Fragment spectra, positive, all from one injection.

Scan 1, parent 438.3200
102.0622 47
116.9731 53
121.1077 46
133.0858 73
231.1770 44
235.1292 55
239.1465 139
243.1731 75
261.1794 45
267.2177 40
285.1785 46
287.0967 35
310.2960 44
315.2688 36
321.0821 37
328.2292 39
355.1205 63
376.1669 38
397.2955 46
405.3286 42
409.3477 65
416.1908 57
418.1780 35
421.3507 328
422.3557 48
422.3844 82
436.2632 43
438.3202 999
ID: The ion is C23H45NNaO5+. Another ion of the same compound would help confirm this. Observed at 7.0 min.

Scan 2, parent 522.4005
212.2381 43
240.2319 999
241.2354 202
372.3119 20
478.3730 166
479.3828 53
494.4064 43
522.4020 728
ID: Ranked ion formulas (unconfirmed): C27H56NO8+ (75% of fragment height). Observed at 6.0 min.

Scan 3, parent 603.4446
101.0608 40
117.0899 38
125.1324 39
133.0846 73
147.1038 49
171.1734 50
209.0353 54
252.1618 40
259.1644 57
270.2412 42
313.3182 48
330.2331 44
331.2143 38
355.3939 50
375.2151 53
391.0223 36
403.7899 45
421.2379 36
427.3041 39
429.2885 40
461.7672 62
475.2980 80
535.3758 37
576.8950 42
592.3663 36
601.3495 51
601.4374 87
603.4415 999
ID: The ion is C31H64NaO9+. Another ion of the same compound would help confirm this. Observed at 7.7 min.

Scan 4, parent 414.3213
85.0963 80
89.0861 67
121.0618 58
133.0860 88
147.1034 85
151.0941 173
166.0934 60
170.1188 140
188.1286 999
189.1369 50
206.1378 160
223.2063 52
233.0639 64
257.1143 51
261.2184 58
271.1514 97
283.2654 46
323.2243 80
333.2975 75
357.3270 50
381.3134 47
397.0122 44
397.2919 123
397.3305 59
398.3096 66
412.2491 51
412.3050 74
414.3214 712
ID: Neutral losses: NH3 to 397.2919. Ranked ion formulas (unconfirmed): C23H44NO5+ (58% of fragment height). Under C23H44NO5+: peaks explained: 397.2919 C23H41O5+, 333.2975 C19H41O4+, 283.2654 C18H35O2+, 271.1514 C14H23O5+, 223.2063 C15H27O+, 206.1378 C9H20NO4+, 188.1286 C9H18NO3+, 170.1188 C9H16NO2+. Observed at 6.6 min.

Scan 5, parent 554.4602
89.0634 77
102.0658 97
133.0883 113
146.1015 97
175.0966 73 C8H15O4+
177.1171 108
197.9136 73
222.0678 59
232.1409 101
233.1798 58
263.1955 60
269.2925 78
271.1508 61
309.1819 59
327.1984 100 C14H31O8+
328.2056 98
342.6953 66
366.7761 78
401.2426 59
469.5093 61
471.4227 71
472.3640 102
499.2899 66
537.4359 779 C29H61O8+ (loss of NH3)
538.4347 159 C28H60NO8+ (loss of CH4)
548.9001 62
549.4027 65
554.4622 999 C29H64NO8+ (precursor)
ID: Best ion formula, uncertain: C29H64NO8+. Another ion of the same compound would help confirm this. Confidence 0.75. Observed at 7.7 min.

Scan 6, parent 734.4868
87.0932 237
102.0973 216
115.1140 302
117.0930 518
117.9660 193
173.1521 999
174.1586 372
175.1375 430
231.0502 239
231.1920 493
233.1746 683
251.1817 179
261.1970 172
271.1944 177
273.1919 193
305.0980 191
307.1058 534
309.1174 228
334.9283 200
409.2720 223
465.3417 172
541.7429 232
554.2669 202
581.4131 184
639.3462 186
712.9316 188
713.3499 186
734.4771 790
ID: Low-mass fragments fit 174.1586 C8H20N3O+, 87.0932 C4H11N2+. Observed at 9.7 min.

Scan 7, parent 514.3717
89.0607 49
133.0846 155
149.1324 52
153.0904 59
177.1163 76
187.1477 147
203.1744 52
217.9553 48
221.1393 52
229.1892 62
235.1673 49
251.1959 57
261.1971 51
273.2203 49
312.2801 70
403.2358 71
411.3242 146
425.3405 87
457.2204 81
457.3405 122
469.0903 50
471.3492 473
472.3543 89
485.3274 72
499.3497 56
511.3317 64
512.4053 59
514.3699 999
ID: Low-mass fragments fit 89.0607 C4H9O2+. Observed at 6.1 min.

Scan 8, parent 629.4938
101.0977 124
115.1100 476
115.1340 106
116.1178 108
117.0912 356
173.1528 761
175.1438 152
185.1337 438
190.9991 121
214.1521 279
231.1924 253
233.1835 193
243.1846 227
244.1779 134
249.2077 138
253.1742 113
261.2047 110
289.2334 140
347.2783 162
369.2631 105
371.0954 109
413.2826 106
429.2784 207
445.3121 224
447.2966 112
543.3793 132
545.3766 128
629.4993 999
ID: Low-mass fragments fit 116.1178 C5H14N3+, 101.0977 C6H13O+. Observed at 9.0 min.

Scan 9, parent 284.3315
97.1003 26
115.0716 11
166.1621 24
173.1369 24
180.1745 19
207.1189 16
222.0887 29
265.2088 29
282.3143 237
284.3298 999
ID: Best ion formula, uncertain: C19H42N+. Observed at 5.9 min.

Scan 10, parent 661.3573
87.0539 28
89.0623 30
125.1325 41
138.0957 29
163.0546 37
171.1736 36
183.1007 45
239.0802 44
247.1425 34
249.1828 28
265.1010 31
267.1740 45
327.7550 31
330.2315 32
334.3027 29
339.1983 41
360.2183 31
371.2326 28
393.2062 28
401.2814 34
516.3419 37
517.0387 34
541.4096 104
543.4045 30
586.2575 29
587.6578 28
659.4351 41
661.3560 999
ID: Low-mass fragments fit 125.1325 C9H17+, 87.0539 C3H7N2O+. Observed at 7.8 min.

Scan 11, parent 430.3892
89.0608 40
124.0793 19
133.0869 53
134.0900 12
142.0930 15
210.1142 21
221.1367 17
311.2955 586 C20H39O2+
311.3516 22
312.2994 126
313.2936 17
329.1887 107
329.6886 25
340.2069 27
340.7083 19
428.2713 15
430.3884 999 C25H52NO4+ (precursor)
ID: Tentatively bis(2-hydroxyethyl)-methyl-(2-octadecanoyloxyethyl)azanium, CCCCCCCCCCCCCCCCCC(=O)OCC[N+](C)(CCO)CCO or a related isomer (C25H52NO4, [M]+). A better scan would help confirm this. Confidence 0.56. Observed at 6.8 min.
Candidates, with the chance of each: bis(2-hydroxyethyl)-methyl-(2-octadecanoyloxyethyl)azanium, CCCCCCCCCCCCCCCCCC(=O)OCC[N+](C)(CCO)CCO as [M]+: 56% | 2-(2-prop-2-enoxyethoxy)ethyl octadecanoate, C=CCOCCOCCOC(=O)CCCCCCCCCCCCCCCCC as [M+NH4]+: 3% | 2-[2-[2-(methylamino)ethoxy]ethoxy]ethyl octadecanoate, CCCCCCCCCCCCCCCCCC(=O)OCCOCCOCCNC as [M+H]+: 3% | other: 38%

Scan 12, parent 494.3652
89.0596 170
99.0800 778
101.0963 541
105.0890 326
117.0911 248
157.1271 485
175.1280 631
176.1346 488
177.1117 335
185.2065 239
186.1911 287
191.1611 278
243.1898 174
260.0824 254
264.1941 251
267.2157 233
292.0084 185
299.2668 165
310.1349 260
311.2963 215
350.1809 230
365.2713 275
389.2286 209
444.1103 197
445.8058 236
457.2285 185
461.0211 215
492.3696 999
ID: Low-mass fragments fit 105.0890 C5H13O2+, 89.0596 C4H9O2+. Possible markers: 89.0596 (polyethylene glycol unit). Observed at 7.8 min.

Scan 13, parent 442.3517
86.0503 45
88.0442 50
96.0505 32
124.0755 26
149.0948 37
157.0994 29
162.1063 41
167.0833 34
188.1294 999 C9H18NO3+
189.1315 196
191.1771 25
206.1366 123 C9H20NO4+
207.1497 45
223.1006 33
229.0004 41
259.0215 43
299.1762 28
307.0732 28
314.1310 38
315.1888 30
329.2085 25
345.1896 26
407.2752 25
425.3639 46
439.3204 32
439.8307 38
440.4284 45
442.3545 998 C25H48NO5+ (precursor)
ID: Best ion formula, uncertain: C25H48NO5+. Confidence 0.57. Observed at 7.2 min.

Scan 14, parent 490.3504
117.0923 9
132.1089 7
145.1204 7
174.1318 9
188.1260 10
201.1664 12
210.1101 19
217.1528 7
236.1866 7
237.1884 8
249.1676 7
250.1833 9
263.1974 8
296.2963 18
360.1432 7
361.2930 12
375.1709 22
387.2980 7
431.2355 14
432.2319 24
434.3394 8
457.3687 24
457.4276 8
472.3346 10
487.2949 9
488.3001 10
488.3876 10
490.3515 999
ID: Best ion formula, uncertain: C24H53KNO6+. Another ion of the same compound would help confirm this. Observed at 7.3 min.

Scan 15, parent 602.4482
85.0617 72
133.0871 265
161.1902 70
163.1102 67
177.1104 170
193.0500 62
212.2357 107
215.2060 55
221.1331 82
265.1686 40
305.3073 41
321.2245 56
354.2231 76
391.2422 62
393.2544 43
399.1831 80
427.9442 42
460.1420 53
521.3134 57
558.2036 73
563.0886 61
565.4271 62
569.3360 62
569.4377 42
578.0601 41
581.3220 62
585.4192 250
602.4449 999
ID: Neutral losses: NH3 to 585.4192. Ranked ion formulas (unconfirmed): C35H60N3O5+ (65% of fragment height). Observed at 5.6 min.

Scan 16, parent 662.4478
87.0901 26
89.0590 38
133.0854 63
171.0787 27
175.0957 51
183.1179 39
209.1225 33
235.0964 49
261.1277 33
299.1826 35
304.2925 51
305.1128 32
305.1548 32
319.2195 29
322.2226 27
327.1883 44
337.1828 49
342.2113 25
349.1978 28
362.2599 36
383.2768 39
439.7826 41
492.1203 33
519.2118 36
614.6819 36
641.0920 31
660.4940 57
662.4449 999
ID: Low-mass fragments fit 89.0590 C4H9O2+, 87.0901 C4H11N2+. Possible markers: 89.0590 (polyethylene glycol unit). Observed at 5.6 min.

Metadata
Organism: Homo sapiens
Instrument: maXis
Preparation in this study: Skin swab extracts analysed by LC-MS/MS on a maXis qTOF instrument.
Material: skin swab extract
Title: skin swabs
MassIVE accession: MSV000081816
